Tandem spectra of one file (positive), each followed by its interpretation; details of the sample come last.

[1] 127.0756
57.070; 189 C4H9+ (C3H2O2 lost) | 71.049; 181 C4H7O+ (C3H4O lost) | 81.034; 326 C5H5O+ (C2H6O lost) | 81.070; 754 C6H9+ (CH2O2 lost) | 82.065; 398 | 83.049; 960 C5H7O+ (C2H4O lost) | 85.028; 528 C4H5O2+ (C3H6 lost) | 85.065; 225 C5H9O+ (C2H2O lost) | 99.080; 262 C6H11O+ (CO lost) | 100.076; 999 | 109.028; 822 | 109.065; 279 C7H9O+ (H2O lost) | 111.044; 216 C6H7O2+ (CH4 lost) | 127.074; 921
Best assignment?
Ion C7H11O2+, likely [M+H]+ of C7H10O2; structure open. Elutes at 26 s.

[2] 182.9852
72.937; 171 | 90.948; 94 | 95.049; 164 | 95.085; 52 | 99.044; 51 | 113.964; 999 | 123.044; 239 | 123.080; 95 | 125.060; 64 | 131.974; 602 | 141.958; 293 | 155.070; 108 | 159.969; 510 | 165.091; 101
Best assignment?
Probably not a sample metabolite as such: iron adduct ion, FeC5H7N2O2+. A better scan would help confirm this. Elutes at 37 s.

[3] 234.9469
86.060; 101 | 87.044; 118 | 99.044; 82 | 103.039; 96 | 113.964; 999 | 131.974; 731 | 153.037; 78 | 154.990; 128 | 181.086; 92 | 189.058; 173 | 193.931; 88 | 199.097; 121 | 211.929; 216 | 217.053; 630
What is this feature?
Probably not a sample metabolite as such: iron adduct ion, FeC4H7N2O4S+. Elutes at 36 s.

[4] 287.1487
69.034; 50 C4H5O+ | 70.065; 36 | 87.044; 133 C4H7O2+ | 98.097; 54 | 113.060; 999 C6H9O2+ (C8H14O4 lost) | 113.964; 41 | 114.091; 48 | 128.070; 35 | 207.032; 34 | 207.054; 56 | 225.159; 125 | 241.154; 115 | 243.170; 116
Which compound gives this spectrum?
Ion C14H23O6+, likely [M+H]+ of C14H22O6; structure open. Elutes at 25 s.
Structure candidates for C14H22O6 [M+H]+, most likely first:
  44% C=C(C)C(=O)OCCOCCOCCOC(=O)C(=C)C
  56% not listed

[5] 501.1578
137.060; 233 C8H9O2+ | 138.063; 25 | 317.085; 27 C11H18NaO9+ (C9H12O4 lost) | 471.109; 13 | 501.158; 999 C20H30NaO13+ (precursor)
Identity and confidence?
Tentatively Kelampayoside A, COc1cc(OC2OC(COC3OCC(O)(CO)C3O)C(O)C(O)C2O)cc(OC)c1OC or a related isomer (C20H30O13, [M+Na]+). Elutes at 47 s.
Structure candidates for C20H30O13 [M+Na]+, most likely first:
  10% Kelampayoside A, COc1cc(OC2OC(COC3OCC(O)(CO)C3O)C(O)C(O)C2O)cc(OC)c1OC
  5% COc1cc(OC2OC(COC3OCC(O)C(O)C3O)C(O)C(O)C2O)cc(OC)c1OC
  85% not listed

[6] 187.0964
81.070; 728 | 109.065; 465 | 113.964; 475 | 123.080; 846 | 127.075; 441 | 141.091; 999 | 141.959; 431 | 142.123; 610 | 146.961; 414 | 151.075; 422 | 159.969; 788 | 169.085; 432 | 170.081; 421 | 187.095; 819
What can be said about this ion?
Losses from the precursor: H2O to 169.085, CH2O2 to 141.091, C2H4O2 to 127.075, CH2O2 + H2O to 123.080. Small ions: 141.091 C8H13O2+, 127.075 C7H11O2+, 123.080 C8H11O+, 109.065 C7H9O+, 81.070 C6H9+. Elutes at 28 s.

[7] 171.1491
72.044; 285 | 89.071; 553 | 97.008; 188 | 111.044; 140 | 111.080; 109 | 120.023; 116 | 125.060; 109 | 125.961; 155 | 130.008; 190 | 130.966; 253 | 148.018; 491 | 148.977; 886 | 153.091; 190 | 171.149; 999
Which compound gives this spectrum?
Ion formula C9H19N2O+; adduct and structure open. A better scan would help confirm this. Some main peaks are unassigned, so the spectrum may be mixed. Elutes at 46 s.

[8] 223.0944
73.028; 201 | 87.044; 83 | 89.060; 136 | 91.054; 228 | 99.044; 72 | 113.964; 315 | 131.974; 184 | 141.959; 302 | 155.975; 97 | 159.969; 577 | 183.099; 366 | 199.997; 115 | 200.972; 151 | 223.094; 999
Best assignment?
Ion formula C10H16NaO4+; adduct and structure open. This ion alone may not settle the call. Elutes at 48 s.

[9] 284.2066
89.060; 621 C4H9O2+ (C8H21NO4 lost) | 133.086; 473 C6H13O3+ (C6H17NO3 lost) | 151.096; 39 | 177.112; 86 | 195.123; 37 | 239.149; 999 C10H23O6+ (C2H7N lost) | 240.152; 67 | 284.206; 34 C12H30NO6+ (precursor)
Best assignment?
[M+NH4]+ of C12H26O6; best candidate, uncertain: 3,6,9,12,15-Pentaoxaheptadecan-1-ol, CCOCCOCCOCCOCCOCCO. Elutes at 41 s.
Structure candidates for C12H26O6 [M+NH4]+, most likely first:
  55% 3,6,9,12,15-Pentaoxaheptadecan-1-ol, CCOCCOCCOCCOCCOCCO
  45% not listed

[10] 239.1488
89.060; 999 C4H9O2+ from *CCOCCO | 133.086; 438 C6H13O3+ from *CCOCCOCCO | 151.096; 37 | 177.112; 54 C8H17O4+ from *CCOCCOCCOCCO | 195.123; 31 | 239.149; 131 C10H23O6+ (precursor)
What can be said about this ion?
[M+H]+ of C10H22O6, probably pentaethylene glycol, OCCOCCOCCOCCOCCO. Likely class: Organooxygen compounds. Elutes at 46 s.
Structure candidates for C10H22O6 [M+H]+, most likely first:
  90% pentaethylene glycol, OCCOCCOCCOCCOCCO
  10% not listed

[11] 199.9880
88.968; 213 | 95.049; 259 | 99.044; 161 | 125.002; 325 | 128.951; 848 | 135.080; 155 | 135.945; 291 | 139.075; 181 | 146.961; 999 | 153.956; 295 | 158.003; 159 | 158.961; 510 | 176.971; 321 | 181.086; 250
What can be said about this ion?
Probably not a sample metabolite as such: iron adduct ion, FeC5H8N2O3+. Elutes at 42 s.

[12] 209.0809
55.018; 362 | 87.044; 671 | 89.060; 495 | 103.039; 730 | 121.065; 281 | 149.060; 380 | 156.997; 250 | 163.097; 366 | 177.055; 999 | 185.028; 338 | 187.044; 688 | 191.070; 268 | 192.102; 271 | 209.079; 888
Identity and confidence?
Losses from the precursor: H2O to 191.070, CH4O to 177.055, C2H4O2 to 149.060. Small ions: 121.065 C8H9O+, 103.039 C4H7O3+, 89.060 C4H9O2+, 87.044 C4H7O2+, 55.018 C3H3O+. Often a marker: 89.060 (polyethylene glycol unit); isomers are possible. Elutes at 23 s.

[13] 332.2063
70.065; 50 | 86.096; 50 | 89.060; 31 | 105.033; 68 C7H5O+ | 116.070; 37 | 137.060; 135 C8H9O2+ (C8H21NO4 lost) | 149.060; 999 C9H9O2+ (C7H21NO4 lost) | 150.063; 46 | 167.070; 136 C9H11O3+ (C7H19NO3 lost) | 188.925; 33 | 296.160; 91 | 308.900; 36
Annotation?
Ion C16H30NO6+, likely [M+NH4]+ of C16H26O6; structure open. A better scan would help confirm this. Elutes at 34 s.

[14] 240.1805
89.060; 919 C4H9O2+ (C6H17NO3 lost) | 90.063; 50 | 107.070; 57 C4H11O3+ from *OCCOCCO | 133.086; 440 | 134.089; 39 | 151.096; 62 C6H15O4+ from *OCCOCCOCCO | 177.112; 78 C8H17O4+ (C2H9NO lost) | 195.123; 999 C8H19O5+ (C2H7N lost) | 196.126; 46
Best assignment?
[M+NH4]+ of C10H22O5, probably 3,6,9,12-Tetraoxatetradecan-1-ol, CCOCCOCCOCCOCCO. Likely class: Organooxygen compounds. Elutes at 31 s.
Structure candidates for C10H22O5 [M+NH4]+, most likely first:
  73% 3,6,9,12-Tetraoxatetradecan-1-ol, CCOCCOCCOCCOCCO
  27% not listed

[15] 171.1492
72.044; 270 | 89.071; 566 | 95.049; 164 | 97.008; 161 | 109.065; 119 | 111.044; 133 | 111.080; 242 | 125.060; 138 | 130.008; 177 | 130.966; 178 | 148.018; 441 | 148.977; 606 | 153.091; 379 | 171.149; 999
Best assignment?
Best ion formula, uncertain: C9H19N2O+. A better scan would help confirm this. Some main peaks are unassigned, so the spectrum may be mixed. Elutes at 36 s.

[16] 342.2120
87.044; 294 C4H7O2+ | 89.060; 501 C4H9O2+ | 103.039; 701 C4H7O3+ | 105.034; 466 C7H5O+ | 131.070; 223 C6H11O3+ | 133.086; 372 C6H13O3+ | 163.075; 874 C10H11O2+ (C4H21NO6 lost) | 175.096; 124 C8H15O4+ (C6H17NO4 lost) | 177.112; 209 C8H17O4+ (C6H15NO4 lost) | 181.049; 534 C9H9O4+ (C5H23NO4 lost) | 269.159; 125 C11H25O7+ (C3H7NO lost) | 279.144; 141 C12H23O7+ (C2H9NO lost) | 297.154; 999 C12H25O8+ (C2H7N lost) | 342.211; 233 C14H32NO8+ (precursor)
Best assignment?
Ion C14H32NO8+, likely [M+NH4]+ of C14H28O8; structure open. Elutes at 32 s.
Structure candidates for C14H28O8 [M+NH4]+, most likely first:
  12% CCOC(=O)COCCOCCOCCOCCOCCO
  88% not listed

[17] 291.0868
100.076; 154 | 123.044; 507 C7H7O2+ (C8H8O4 lost) | 127.039; 47 C6H7O3+ (C9H8O3 lost) | 139.039; 999 C7H7O3+ (C8H8O3 lost) | 140.042; 51 | 147.044; 149 C9H7O2+ (C6H8O4 lost) | 161.060; 33 | 165.055; 217 C9H9O3+ (C6H6O3 lost) | 179.070; 32 | 207.065; 100 C11H11O4+ (C4H4O2 lost) | 228.123; 35 | 245.149; 64 | 259.115; 213 | 291.085; 119 C15H15O6+ (precursor)
Best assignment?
[M+H]+ of C15H14O6, probably epicatechin, Oc1cc(O)c2c(c1)OC(c1ccc(O)c(O)c1)C(O)C2. Likely class: Flavonoids. Elutes at 29 s.
Structure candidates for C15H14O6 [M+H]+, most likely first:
  81% epicatechin, Oc1cc(O)c2c(c1)OC(c1ccc(O)c(O)c1)C(O)C2
  19% not listed

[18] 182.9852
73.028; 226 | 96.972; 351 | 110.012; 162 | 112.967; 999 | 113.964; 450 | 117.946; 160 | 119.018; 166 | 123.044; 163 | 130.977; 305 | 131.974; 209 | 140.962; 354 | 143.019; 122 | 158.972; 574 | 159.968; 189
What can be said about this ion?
Likely inorganic or metal-containing ion. Elutes at 14 s.

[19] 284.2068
89.060; 932 C4H9O2+ (C8H21NO4 lost) | 90.063; 40 | 133.086; 613 C6H13O3+ (C6H17NO3 lost) | 134.089; 42 | 151.096; 46 C6H15O4+ (C6H15NO2 lost) | 177.112; 117 | 195.123; 39 | 239.149; 999 C10H23O6+ (C2H7N lost) | 240.152; 68 | 284.207; 41 C12H30NO6+ (precursor)
What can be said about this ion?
[M+NH4]+ of C12H26O6; best candidate, uncertain: 3,6,9,12,15-Pentaoxaheptadecan-1-ol, CCOCCOCCOCCOCCOCCO. Likely class: Organooxygen compounds. Elutes at 31 s.
Structure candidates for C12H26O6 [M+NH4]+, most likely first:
  55% 3,6,9,12,15-Pentaoxaheptadecan-1-ol, CCOCCOCCOCCOCCOCCO
  45% not listed

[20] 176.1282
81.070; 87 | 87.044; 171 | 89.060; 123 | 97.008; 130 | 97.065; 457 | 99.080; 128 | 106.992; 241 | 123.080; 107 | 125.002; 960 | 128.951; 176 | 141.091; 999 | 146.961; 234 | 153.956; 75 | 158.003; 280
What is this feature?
Ion C8H18NO3+, likely [M+NH4]+ of C8H14O3; structure open. Elutes at 44 s.

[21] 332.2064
87.044; 48 C4H7O2+ | 105.033; 45 C7H5O+ | 137.060; 165 C8H9O2+ (C8H21NO4 lost) | 139.039; 35 | 149.060; 999 C9H9O2+ (C7H21NO4 lost) | 150.063; 52 | 167.070; 212 C9H11O3+ (C7H19NO3 lost) | 275.110; 36 | 308.900; 33
Which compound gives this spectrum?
Ion C16H30NO6+, likely [M+NH4]+ of C16H26O6; structure open. A better scan would help confirm this. Elutes at 45 s.

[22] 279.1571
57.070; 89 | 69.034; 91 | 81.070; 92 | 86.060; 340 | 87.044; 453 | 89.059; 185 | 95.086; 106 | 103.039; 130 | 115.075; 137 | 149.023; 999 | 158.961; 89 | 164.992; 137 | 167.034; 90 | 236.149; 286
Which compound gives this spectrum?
Small ions: 115.075 C6H11O2+, 103.039 C4H7O3+, 95.086 C7H11+, 89.059 C4H9O2+, 87.044 C4H7O2+, 86.060 C4H8NO+, 81.070 C6H9+, 69.034 C4H5O+, 57.070 C4H9+. Often a marker: 89.059 (polyethylene glycol unit); isomers are possible. Elutes at 45 s.

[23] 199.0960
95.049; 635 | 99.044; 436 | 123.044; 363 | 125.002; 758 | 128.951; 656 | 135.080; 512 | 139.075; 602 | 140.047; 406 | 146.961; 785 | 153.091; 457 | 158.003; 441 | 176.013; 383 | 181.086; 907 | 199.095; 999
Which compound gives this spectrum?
Losses from the precursor: H2O to 181.086, CH2O2 to 153.091, C2H4O2 to 139.075, CH2O2 + H2O to 135.080. Small ions: 153.091 C9H13O2+, 139.075 C8H11O2+, 135.080 C9H11O+, 123.044 C7H7O2+, 99.044 C5H7O2+, 95.049 C6H7O+. Elutes at 33 s.

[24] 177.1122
70.065; 86 | 81.070; 56 C6H9+ (C2H8O4 lost) | 89.060; 113 C4H9O2+ (C4H8O2 lost) | 95.085; 69 C7H11+ (CH6O4 lost) | 97.065; 865 C6H9O+ (C2H8O3 lost) | 99.003; 93 | 113.071; 83 | 116.071; 140 | 123.080; 98 C8H11O+ (3 H2O lost) | 130.050; 75 | 141.091; 999 C8H13O2+ (2 H2O lost) | 142.094; 63 | 149.023; 64 | 159.076; 183
Which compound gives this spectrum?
Ion C8H17O4+, likely [M+H]+ of C8H16O4; structure open. Elutes at 24 s.
Structure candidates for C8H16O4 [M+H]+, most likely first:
  14% 2,3,5,6-tetramethyl-1,4-dioxane-2,5-diol, CC1OC(C)(O)C(C)OC1(C)O
  4% 2-(hydroxymethyl)-2,4,5-trimethyloxolane-3,4-diol, CC1OC(C)(CO)C(O)C1(C)O
  82% not listed

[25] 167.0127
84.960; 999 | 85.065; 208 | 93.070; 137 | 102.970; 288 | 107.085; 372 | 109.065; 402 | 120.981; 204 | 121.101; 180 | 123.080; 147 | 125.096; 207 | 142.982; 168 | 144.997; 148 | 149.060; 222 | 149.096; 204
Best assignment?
Likely inorganic or metal-containing ion. A better scan would help confirm this. Elutes at 46 s.

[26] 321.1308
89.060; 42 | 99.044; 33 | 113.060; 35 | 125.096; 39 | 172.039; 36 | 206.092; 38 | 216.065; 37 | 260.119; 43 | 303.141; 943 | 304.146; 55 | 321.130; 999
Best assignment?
Best ion formula, uncertain: C15H22NaO6+. A better scan would help confirm this. Elutes at 41 s.

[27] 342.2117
87.044; 176 C4H7O2+ | 89.060; 219 C4H9O2+ | 103.039; 312 C4H7O3+ | 105.033; 478 C7H5O+ | 131.070; 106 C6H11O3+ | 133.086; 148 C6H13O3+ | 147.065; 64 C6H11O4+ (C8H21NO4 lost) | 163.075; 999 C10H11O2+ (C4H21NO6 lost) | 177.112; 94 C8H17O4+ (C6H15NO4 lost) | 181.049; 689 C9H9O4+ (C5H23NO4 lost) | 215.037; 87 | 279.143; 92 C12H23O7+ (C2H9NO lost) | 297.154; 468 C12H25O8+ (C2H7N lost) | 342.208; 108 C14H32NO8+ (precursor)
Which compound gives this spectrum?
Ion C14H32NO8+, likely [M+NH4]+ of C14H28O8; structure open. Elutes at 44 s.
Structure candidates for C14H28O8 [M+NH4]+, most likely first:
  12% CCOC(=O)COCCOCCOCCOCCOCCO
  88% not listed

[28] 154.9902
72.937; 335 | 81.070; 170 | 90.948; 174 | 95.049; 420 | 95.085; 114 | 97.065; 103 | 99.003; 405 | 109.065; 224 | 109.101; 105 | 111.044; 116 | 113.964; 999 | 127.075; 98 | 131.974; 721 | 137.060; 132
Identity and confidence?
Probably not a sample metabolite as such: iron adduct ion, FeC4H7N2O+. Elutes at 23 s.

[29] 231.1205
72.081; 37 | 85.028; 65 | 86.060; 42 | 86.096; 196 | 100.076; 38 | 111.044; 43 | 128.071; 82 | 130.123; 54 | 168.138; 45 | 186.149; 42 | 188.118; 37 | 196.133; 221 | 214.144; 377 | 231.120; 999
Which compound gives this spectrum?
Small ions: 100.076 C5H10NO+, 86.096 C5H12N+, 86.060 C4H8NO+, 72.081 C4H10N+. Often a marker: 86.096 (leucine or isoleucine immonium); isomers are possible. Elutes at 37 s.

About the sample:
Source given for the study: built environment
Instrument: Q Exactive
Study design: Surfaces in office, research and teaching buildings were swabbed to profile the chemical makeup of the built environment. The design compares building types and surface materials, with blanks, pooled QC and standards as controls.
Surface location: floor_lab
Setting: research building
Method: C18 positive ESI Q Exactive Plus
Material: cloth surface swab
Extract: 50% ethanol
Project: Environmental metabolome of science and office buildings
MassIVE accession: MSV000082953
